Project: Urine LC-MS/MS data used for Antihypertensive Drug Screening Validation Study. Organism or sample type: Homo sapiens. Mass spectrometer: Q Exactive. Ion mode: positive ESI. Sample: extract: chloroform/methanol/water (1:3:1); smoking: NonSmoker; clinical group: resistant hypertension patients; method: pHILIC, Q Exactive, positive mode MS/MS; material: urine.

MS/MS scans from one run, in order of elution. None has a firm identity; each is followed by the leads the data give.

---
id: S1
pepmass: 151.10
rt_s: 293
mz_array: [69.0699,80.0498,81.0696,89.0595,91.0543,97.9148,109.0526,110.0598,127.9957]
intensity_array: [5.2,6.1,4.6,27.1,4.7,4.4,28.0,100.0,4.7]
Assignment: Low-mass fragments fit 110.0598 C6H8NO+, 80.0498 C5H6N+. Formula: undetermined. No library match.

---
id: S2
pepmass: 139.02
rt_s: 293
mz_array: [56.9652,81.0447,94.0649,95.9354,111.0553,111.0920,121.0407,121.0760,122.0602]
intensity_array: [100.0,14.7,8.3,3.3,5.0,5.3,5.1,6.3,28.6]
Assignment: Formula: undetermined. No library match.

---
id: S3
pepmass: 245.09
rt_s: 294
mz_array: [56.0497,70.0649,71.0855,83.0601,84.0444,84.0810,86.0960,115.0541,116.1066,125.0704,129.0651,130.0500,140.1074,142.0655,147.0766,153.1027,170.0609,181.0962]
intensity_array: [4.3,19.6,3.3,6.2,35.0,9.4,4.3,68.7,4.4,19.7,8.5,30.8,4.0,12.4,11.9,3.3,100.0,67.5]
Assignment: Low-mass fragments fit 147.0766 C5H11N2O3+, 130.0500 C5H8NO3+, 115.0541 C9H7+, 84.0810 C5H10N+, 84.0444 C4H6NO+, 83.0601 C4H7N2+, 70.0649 C4H8N+. Formula: undetermined. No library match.

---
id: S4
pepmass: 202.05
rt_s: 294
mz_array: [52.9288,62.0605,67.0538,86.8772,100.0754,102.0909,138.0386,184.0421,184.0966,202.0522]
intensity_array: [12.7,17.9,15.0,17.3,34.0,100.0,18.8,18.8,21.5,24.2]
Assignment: Low-mass fragments fit 62.0605 C2H8NO+. Formula: undetermined. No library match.

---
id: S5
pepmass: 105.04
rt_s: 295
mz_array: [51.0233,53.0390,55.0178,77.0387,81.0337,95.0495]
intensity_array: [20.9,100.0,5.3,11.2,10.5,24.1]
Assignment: Formula: undetermined. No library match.

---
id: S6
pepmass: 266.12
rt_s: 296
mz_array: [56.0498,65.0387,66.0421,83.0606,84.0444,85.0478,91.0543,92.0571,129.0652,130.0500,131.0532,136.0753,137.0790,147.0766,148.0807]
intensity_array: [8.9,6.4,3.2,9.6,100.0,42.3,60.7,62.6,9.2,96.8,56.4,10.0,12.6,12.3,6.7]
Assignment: Low-mass fragments fit 136.0753 C8H10NO+, 91.0543 C7H7+, 84.0444 C4H6NO+, 65.0387 C5H5+, 56.0498 C3H6N+. Formula: undetermined. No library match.

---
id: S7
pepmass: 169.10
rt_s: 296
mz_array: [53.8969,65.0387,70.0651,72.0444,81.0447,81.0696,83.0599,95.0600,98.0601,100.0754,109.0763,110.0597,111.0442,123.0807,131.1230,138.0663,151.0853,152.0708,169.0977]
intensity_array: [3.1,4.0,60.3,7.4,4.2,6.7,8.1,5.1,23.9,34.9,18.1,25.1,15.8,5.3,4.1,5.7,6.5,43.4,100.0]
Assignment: Low-mass fragments fit 81.0696 C6H9+, 65.0387 C5H5+. Formula: undetermined. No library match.

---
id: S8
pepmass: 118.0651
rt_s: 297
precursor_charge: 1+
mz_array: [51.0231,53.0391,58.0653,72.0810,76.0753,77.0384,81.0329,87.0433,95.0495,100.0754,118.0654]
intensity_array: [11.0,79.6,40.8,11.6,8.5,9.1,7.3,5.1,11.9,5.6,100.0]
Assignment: Low-mass fragments fit 77.0384 C6H5+, 53.0391 C4H5+, 51.0231 C4H3+. Formula: undetermined. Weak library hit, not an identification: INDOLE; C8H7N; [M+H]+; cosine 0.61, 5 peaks.

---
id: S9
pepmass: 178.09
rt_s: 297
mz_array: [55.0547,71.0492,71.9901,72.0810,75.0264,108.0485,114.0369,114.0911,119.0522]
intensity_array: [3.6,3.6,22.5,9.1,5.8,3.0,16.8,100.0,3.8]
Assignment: Low-mass fragments fit 114.0911 C6H12NO+, 72.0810 C4H10N+. Formula: undetermined. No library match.

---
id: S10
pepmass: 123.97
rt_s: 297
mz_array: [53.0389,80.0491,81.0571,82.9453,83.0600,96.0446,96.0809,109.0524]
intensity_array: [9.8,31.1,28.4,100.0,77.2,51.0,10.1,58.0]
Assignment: Formula: undetermined. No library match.

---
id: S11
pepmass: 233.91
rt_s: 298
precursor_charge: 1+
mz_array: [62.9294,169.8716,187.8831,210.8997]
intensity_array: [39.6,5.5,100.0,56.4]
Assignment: Reads as inorganic or metal-containing ion. (p = 0.80)

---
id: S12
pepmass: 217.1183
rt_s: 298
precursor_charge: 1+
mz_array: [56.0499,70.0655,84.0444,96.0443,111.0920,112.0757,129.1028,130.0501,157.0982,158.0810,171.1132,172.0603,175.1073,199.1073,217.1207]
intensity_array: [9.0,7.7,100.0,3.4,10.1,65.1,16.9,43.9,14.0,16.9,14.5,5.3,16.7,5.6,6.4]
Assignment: Low-mass fragments fit 171.1132 C8H15N2O2+, 158.0810 C7H12NO3+, 130.0501 C5H8NO3+, 112.0757 C6H10NO+, 111.0920 C6H11N2+, 84.0444 C4H6NO+, 70.0655 C4H8N+, 56.0499 C3H6N+. Formula: undetermined. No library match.

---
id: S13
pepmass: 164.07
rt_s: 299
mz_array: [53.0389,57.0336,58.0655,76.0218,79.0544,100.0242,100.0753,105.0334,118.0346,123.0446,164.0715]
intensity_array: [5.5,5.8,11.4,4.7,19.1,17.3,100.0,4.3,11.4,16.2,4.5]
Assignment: Low-mass fragments fit 100.0753 C5H10NO+, 79.0544 C6H7+, 58.0655 C3H8N+, 57.0336 C3H5O+, 53.0389 C4H5+. Formula: undetermined. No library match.

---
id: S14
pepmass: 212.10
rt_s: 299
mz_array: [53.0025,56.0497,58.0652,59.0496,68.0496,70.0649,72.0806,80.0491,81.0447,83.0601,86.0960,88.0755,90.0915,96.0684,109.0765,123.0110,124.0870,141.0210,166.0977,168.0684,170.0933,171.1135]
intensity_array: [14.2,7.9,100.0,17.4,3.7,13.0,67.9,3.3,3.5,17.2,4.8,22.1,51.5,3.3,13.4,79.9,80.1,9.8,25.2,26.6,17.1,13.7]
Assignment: Low-mass fragments fit 90.0915 C4H12NO+, 88.0755 C4H10NO+, 83.0601 C4H7N2+, 72.0806 C4H10N+, 70.0649 C4H8N+, 59.0496 C3H7O+, 58.0652 C3H8N+, 56.0497 C3H6N+. Formula: undetermined. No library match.

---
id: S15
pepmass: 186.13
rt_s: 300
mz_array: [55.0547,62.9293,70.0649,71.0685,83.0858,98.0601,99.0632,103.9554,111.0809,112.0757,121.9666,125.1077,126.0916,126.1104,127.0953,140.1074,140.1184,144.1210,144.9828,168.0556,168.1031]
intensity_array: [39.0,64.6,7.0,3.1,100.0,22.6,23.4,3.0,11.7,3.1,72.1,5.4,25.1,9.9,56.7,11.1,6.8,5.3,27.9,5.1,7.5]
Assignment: Low-mass fragments fit 83.0858 C6H11+, 70.0649 C4H8N+, 55.0547 C4H7+. Formula: undetermined. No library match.

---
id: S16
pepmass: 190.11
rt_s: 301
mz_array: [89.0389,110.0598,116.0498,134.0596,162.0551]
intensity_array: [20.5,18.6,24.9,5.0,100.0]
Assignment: Low-mass fragments fit 116.0498 C8H6N+. Formula: undetermined. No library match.

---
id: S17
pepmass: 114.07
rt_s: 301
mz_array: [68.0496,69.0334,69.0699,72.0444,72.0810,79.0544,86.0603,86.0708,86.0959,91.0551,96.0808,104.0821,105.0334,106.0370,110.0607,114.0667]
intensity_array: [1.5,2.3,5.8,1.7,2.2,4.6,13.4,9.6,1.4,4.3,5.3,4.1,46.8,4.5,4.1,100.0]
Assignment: Formula: undetermined. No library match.

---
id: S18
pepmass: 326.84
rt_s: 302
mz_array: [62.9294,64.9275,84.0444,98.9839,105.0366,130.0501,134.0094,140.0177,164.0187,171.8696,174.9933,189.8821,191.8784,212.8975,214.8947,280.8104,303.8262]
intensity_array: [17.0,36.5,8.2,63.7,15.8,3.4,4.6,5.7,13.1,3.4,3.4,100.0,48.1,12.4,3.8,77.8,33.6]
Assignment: Reads as inorganic or metal-containing ion. (p = 0.80)

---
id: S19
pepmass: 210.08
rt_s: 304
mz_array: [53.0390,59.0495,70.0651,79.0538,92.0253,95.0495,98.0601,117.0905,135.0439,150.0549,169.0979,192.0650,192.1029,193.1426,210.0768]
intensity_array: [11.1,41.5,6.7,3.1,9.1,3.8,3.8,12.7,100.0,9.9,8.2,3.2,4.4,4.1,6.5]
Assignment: Low-mass fragments fit 70.0651 C4H8N+, 59.0495 C3H7O+, 53.0390 C4H5+. Formula: undetermined. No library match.
